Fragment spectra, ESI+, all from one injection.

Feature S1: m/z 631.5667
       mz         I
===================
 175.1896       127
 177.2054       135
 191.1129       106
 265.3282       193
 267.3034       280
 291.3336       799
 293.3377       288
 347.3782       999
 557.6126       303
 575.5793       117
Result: Best ion formula, uncertain: C41H75O4+. This scan alone may not settle the call. Much of the strong signal is not assigned to this ion. Elutes at 19.2 min.

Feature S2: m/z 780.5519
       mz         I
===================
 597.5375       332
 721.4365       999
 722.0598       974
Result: Composition C42H80NNaO8P+; not identified further. This scan alone may not settle the call. Much of the strong signal is not assigned to this ion. Elutes at 19.2 min.

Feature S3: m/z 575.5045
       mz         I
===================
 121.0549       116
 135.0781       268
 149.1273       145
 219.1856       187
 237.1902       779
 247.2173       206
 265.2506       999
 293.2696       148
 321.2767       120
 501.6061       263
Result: Best ion formula, uncertain: C37H67O4+. This scan alone may not settle the call. Much of the strong signal is not assigned to this ion. Elutes at 19.3 min.

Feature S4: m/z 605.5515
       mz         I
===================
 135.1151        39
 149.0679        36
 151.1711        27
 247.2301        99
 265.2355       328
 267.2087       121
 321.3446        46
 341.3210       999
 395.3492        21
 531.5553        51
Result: Composition C39H73O4+; not identified further. This scan alone may not settle the call. Much of the strong signal is not assigned to this ion. Elutes at 19.3 min.

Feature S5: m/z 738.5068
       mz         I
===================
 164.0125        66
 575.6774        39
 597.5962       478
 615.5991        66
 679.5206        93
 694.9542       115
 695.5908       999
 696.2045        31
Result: Composition C39H74NNaO8P+; not identified further. This scan alone may not settle the call. Much of the strong signal is not assigned to this ion. Elutes at 19.4 min.

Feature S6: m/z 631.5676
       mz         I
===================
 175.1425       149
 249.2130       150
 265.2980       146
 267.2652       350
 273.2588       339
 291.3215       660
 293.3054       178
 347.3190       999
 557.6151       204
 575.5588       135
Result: Best ion formula, uncertain: C41H75O4+. Much of the strong signal is not assigned to this ion. Elutes at 19.4 min.

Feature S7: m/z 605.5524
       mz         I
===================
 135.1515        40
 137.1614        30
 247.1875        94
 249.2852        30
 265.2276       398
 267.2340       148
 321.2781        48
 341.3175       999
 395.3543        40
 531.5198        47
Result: Composition C39H73O4+; not identified further. This scan alone may not settle the call. Much of the strong signal is not assigned to this ion. Elutes at 19.5 min.

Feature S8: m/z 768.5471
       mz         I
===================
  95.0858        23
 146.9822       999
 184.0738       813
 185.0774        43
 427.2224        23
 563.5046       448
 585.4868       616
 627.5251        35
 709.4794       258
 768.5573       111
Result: Best ion formula, uncertain: C43H77NO8P+. The selected precursor is its M+2 isotope peak. Estimated probability 0.83. Elutes at 19.5 min.

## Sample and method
Sample origin: Homo sapiens
MS platform: LTQ Orbitrap Velos
Study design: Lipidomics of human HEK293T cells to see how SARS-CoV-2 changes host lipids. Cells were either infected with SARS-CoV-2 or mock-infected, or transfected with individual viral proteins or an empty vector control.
Treatment: viral protein M plasmid
Time: 48 h
Material: cells
Strain: HEK293T
Dataset: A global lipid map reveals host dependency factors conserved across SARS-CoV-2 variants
